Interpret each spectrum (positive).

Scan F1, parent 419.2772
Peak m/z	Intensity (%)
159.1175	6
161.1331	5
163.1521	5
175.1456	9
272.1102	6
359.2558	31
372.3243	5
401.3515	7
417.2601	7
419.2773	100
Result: Tentative composition C25H39O5+. A better scan would help confirm this. Elutes at 9.4 min.

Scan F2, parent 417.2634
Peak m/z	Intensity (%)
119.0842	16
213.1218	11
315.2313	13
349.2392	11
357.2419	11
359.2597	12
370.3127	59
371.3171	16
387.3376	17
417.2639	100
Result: Tentative composition C23H38NaO5+. A better scan would help confirm this. Elutes at 9.2 min.

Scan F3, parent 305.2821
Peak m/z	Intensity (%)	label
95.0852	41	C7H11+
105.0694	44	C8H9+
107.0848	64	C8H11+ loss of C13H26O
119.0834	42	C9H11+ loss of C12H26O
121.1012	44	C9H13+ loss of C12H24O
135.1148	70	C10H15+ loss of C11H22O
147.1133	53
159.1168	40	C12H15+ loss of C9H22O
201.1621	100
287.2338	41
Result: Tentative composition C21H37O+. Another ion of the same compound would help confirm this. Confidence 0.88. Elutes at 10.6 min.

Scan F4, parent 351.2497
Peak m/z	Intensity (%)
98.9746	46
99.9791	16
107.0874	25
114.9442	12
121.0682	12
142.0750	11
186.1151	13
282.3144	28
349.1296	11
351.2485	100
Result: Tentative composition C19H36NaO4+. Another ion of the same compound would help confirm this. Much of the strong signal is not assigned to this ion. Elutes at 10.3 min.

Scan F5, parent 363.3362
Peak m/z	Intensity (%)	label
91.0517	5
108.0653	5
149.1072	97	C9H13N2+
150.1110	15
151.0985	5
163.1214	4	C10H15N2+
345.3268	100	C23H41N2+ loss of H2O
346.3289	19
347.3356	11
363.3368	55	precursor
Result: C23H43N2O+; most likely C23H42N2O as [M+H]+. No structure assigned. A better scan would help confirm this. Confidence 0.85. Elutes at 9.6 min.

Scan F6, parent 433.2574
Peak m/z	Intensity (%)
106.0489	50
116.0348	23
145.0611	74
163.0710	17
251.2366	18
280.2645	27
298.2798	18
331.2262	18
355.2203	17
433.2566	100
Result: Small ions: 106.0489 C3H8NO3+. Formula: undetermined. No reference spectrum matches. Elutes at 9.3 min.

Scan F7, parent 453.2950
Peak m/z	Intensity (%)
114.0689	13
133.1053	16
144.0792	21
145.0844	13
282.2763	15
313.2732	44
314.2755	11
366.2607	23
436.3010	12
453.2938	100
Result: Tentative composition C27H42NaO4+. Another ion of the same compound would help confirm this. Elutes at 9.3 min.

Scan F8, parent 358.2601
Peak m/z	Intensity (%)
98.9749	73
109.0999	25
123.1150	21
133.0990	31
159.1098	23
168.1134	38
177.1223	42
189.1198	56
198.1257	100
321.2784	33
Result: Formula: undetermined. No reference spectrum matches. Elutes at 10.9 min.

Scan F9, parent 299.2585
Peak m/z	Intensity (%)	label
95.0851	50	C7H11+
105.0683	26	C8H9+ loss of C10H26O3
107.0844	51	C8H11+ loss of C10H24O3
109.1005	57	C8H13+ loss of C10H22O3
121.1001	25	C9H13+ loss of C9H22O3
123.1158	66	C9H15+ loss of C9H20O3
133.1001	40	C10H13+ loss of C8H22O3
141.1262	100	C9H17O+ loss of C9H18O2
161.1311	20	C12H17+ loss of C6H18O3
245.2241	22	C18H29+ loss of 3 H2O
Result: Tentatively 10-Oxooctadecanoic acid, CCCCCCCCC(=O)CCCCCCCCC(=O)O (C18H34O3, [M+H]+). A better scan would help confirm this. Confidence 0.57. Elutes at 10.7 min.
Chance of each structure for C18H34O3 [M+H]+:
- 10-Oxooctadecanoic acid, CCCCCCCCC(=O)CCCCCCCCC(=O)O 57%
- FA 18:1+1O, CCCCCCCCC1OC1CCCCCCCC(=O)O 3%
- not listed 40%

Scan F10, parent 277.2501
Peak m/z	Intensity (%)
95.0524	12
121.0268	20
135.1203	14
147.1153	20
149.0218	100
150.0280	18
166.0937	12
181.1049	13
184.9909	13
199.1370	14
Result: Tentative composition C19H33O+. A better scan would help confirm this. Much of the strong signal is not assigned to this ion. Elutes at 10.9 min.

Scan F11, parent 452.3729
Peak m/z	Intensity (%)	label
128.1071	54	C7H14NO+
140.0652	22
160.0958	19	C7H14NO3+
174.1116	100	C8H16NO3+
175.1161	15
241.1499	12
283.2350	12
314.2273	15	C17H32NO4+ loss of C10H18
421.2474	16
452.3692	12	precursor
Result: Tentative composition C27H50NO4+. Confidence 0.54. Elutes at 9.9 min.

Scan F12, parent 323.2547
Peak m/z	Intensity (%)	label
107.0843	61
135.1148	100
149.1337	59
153.1274	41	C10H17O+ loss of C8H19NaO2
163.1463	46
167.1410	44
177.1625	55
247.2417	59	C18H31+ loss of H5NaO3
265.2509	41
293.2045	55	C16H30NaO3+ loss of C2H6
Result: Tentative composition C18H36NaO3+. Confidence 0.75. Elutes at 10.3 min.
Chance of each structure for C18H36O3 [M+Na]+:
- 18-hydroxyoctadecanoic acid, O=C(O)CCCCCCCCCCCCCCCCCO 24%
- 10(S)-Hydroxyoctadecanoic acid, CCCCCCCCC(O)CCCCCCCCC(=O)O 11%
- 9-hydroxy-octadecanoate, CCCCCCCCCC(O)CCCCCCCC(=O)O 4%
- 11-Hydroxystearic acid, CCCCCCCC(O)CCCCCCCCCC(=O)O 4%
- not listed 57%

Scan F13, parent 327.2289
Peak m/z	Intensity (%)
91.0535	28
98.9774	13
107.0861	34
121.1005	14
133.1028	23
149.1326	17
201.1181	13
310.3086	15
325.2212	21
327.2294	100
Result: Tentative composition C20H32NaO2+. A better scan would help confirm this. Elutes at 9.9 min.

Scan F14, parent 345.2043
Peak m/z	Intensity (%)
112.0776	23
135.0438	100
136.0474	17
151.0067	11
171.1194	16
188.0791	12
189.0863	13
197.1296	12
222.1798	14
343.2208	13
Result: Tentative composition C21H29O4+. Elutes at 9.9 min.

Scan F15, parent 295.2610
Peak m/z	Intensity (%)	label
95.0489	44	C6H7O+
95.0858	9	C7H11+
96.0521	10
105.0706	8	C8H9+ loss of C11H26O2
113.0590	100	C6H9O2+ loss of C13H26
114.0599	15
121.0976	13
161.1258	9
251.2342	8	C17H31O+ loss of C2H4O
295.2627	16	precursor
Result: Tentative composition C19H35O2+. Confidence 0.72. Elutes at 10.9 min.

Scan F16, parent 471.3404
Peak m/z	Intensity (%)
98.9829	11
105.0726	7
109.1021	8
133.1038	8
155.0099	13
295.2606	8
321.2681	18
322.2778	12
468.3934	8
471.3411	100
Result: Tentative composition C30H47O4+. A better scan would help confirm this. Elutes at 10.9 min.

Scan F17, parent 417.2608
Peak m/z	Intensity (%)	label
95.0860	8	C7H11+
107.0855	6	C8H11+
119.0830	6
161.1295	10
215.1804	8	C16H23+
314.2152	7
315.2292	17
357.2394	27	C21H34NaO3+ loss of C2H4O2
358.2443	6
417.2612	100	precursor
Result: Tentative composition C23H38NaO5+. A better scan would help confirm this. Confidence 0.76. Elutes at 9.8 min.

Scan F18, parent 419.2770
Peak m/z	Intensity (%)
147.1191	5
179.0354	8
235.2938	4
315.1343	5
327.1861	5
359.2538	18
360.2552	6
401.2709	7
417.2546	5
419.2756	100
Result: Tentative composition C25H39O5+. A better scan would help confirm this. Elutes at 9.5 min.

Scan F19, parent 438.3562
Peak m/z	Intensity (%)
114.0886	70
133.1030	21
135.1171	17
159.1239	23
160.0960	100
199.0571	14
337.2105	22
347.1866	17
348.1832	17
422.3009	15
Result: Tentative composition C26H48NO4+. Much of the strong signal is not assigned to this ion. Elutes at 9.8 min.

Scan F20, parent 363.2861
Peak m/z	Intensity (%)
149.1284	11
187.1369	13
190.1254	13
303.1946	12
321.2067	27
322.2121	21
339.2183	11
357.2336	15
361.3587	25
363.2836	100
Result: Tentative composition C21H40NaO3+. Another ion of the same compound would help confirm this. Much of the strong signal is not assigned to this ion. Elutes at 10.6 min.

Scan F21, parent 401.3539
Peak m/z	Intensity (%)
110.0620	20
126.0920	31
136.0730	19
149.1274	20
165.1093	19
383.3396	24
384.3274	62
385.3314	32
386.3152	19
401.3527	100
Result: Neutral losses: NH3 to 384.3274, H2O to 383.3396. Formula candidates: C26H45N2O+, score 0.63. If right, neutral C26H44N2O, [M+H]+. Assuming C26H45N2O+: fragments: 384.3274 C26H42NO+, 383.3396 C26H43N2+, 126.0920 C7H12NO+. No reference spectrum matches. Elutes at 9.3 min.

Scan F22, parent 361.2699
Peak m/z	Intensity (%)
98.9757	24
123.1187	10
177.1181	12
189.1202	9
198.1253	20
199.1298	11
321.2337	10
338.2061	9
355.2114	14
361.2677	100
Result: Formula: undetermined. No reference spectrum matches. Elutes at 10.9 min.

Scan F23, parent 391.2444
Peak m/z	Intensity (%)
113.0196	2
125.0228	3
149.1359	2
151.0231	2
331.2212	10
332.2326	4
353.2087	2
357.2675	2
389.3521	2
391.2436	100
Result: Tentative composition C21H36NaO5+. A better scan would help confirm this. Elutes at 10.2 min.

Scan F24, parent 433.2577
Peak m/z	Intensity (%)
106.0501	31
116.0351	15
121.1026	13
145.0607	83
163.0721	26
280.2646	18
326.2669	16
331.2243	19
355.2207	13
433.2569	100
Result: Formula: undetermined. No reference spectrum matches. Elutes at 9.3 min.

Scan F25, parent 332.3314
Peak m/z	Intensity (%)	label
91.0546	18	C7H7+
104.8903	5
133.0979	8
144.0659	6
145.1032	5
197.0963	6
213.8496	6
240.2672	100	C16H34N+ loss of C7H8
241.2719	13
332.3304	84	precursor
Result: Tentatively Benzyl-dimethyl-tetradecylammonium, CCCCCCCCCCCCCC[N+](C)(C)Cc1ccccc1 or a related isomer (C23H42N, [M]+). Confidence 0.58. Elutes at 9.6 min.
Chance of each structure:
- Benzyl-dimethyl-tetradecylammonium, CCCCCCCCCCCCCC[N+](C)(C)Cc1ccccc1 as [M]+ 58%
- N-benzylhexadecan-1-amine, CCCCCCCCCCCCCCCCNCc1ccccc1 as [M+H]+ 8%
- Piptamine(antibiotic), CCCCCCCCCCCCCCCN(C)Cc1ccccc1 as [M+H]+ 4%
- benzyl-dodecyl-diethylazanium, CCCCCCCCCCCC[N+](CC)(CC)Cc1ccccc1 as [M]+ 4%
- not listed 26%

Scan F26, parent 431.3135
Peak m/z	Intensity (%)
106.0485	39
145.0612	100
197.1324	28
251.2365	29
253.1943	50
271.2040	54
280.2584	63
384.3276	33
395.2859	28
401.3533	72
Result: Tentative composition C27H43O4+. Much of the strong signal is not assigned to this ion. Elutes at 9.5 min.

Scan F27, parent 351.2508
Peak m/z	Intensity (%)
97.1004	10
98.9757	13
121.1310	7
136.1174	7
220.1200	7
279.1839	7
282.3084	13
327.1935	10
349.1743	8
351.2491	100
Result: Tentative composition C19H36NaO4+. Another ion of the same compound would help confirm this. Elutes at 10.3 min.

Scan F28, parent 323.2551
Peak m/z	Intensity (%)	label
107.0851	71	C8H11+
109.0992	42
121.1015	96	C9H13+
135.1167	81	C10H15+ loss of C8H21NaO3
139.1114	41	C9H15O+ loss of C9H21NaO2
149.1308	100
153.1264	50	C10H17O+ loss of C8H19NaO2
177.1610	51
247.2399	86
293.2080	42	C16H30NaO3+ loss of C2H6
Result: Tentative composition C18H36NaO3+. Confidence 0.75. Elutes at 10.4 min.
Chance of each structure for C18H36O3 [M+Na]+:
- 18-hydroxyoctadecanoic acid, O=C(O)CCCCCCCCCCCCCCCCCO 23%
- 10(S)-Hydroxyoctadecanoic acid, CCCCCCCCC(O)CCCCCCCCC(=O)O 11%
- 9-hydroxy-octadecanoate, CCCCCCCCCC(O)CCCCCCCC(=O)O 4%
- 11-Hydroxystearic acid, CCCCCCCC(O)CCCCCCCCCC(=O)O 4%
- not listed 58%

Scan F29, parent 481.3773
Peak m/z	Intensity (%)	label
117.0700	8	C9H9+
132.0818	7	C9H10N+
144.0805	100	C10H10N+
145.0848	13
156.0791	8	C11H10N+
174.0902	14	C11H12NO+
186.0872	8
203.1156	31	C12H15N2O+
204.1167	8
350.3054	14	C22H40NO2+ loss of C9H9N
Result: C31H49N2O2+; most likely C31H48N2O2 as [M+H]+. No structure assigned. Confidence 0.83. Elutes at 10.0 min.

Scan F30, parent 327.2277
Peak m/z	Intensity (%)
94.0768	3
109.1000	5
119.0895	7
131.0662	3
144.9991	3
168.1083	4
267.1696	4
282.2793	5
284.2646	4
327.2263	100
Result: Ion formula C20H32NaO2+; adduct and structure open. Another ion of the same compound would help confirm this. Elutes at 10.7 min.

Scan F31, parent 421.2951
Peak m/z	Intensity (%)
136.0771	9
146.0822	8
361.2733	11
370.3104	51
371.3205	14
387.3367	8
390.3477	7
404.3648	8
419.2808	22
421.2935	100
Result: Neutral losses: C2H4O2 to 361.2733. Formula: undetermined. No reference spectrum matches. Elutes at 9.2 min.

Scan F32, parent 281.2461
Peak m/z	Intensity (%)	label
95.0849	62	C7H11+ loss of C11H22O2
105.0684	55	C8H9+ loss of C10H24O2
107.0838	74	C8H11+ loss of C10H22O2
109.1018	54	C8H13+ loss of C10H20O2
119.0844	43	C9H11+ loss of C9H22O2
121.1008	38	C9H13+ loss of C9H20O2
123.1155	45	C9H15+ loss of C9H18O2
141.1265	54	C9H17O+ loss of C9H16O
147.1128	52
149.0221	100
Result: Ion formula C18H33O2+; adduct and structure open. Confidence 1.00. Elutes at 10.7 min.

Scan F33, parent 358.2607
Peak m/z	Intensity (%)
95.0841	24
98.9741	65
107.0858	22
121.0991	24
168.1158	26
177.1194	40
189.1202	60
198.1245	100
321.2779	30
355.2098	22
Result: Small ions: 107.0858 C8H11+. Formula: undetermined. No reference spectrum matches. Elutes at 10.9 min.

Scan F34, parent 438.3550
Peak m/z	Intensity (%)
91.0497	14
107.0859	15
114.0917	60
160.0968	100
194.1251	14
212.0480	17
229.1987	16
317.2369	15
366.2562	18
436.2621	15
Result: Tentative composition C26H48NO4+. A better scan would help confirm this. Elutes at 9.8 min.

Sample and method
Sample origin: Homo sapiens
Mass spectrometer: maXis
Study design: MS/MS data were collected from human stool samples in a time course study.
Run details: method: maXis instrument, MS/MS; material: stool
Title: Human Stool Study from Human Stool
MassIVE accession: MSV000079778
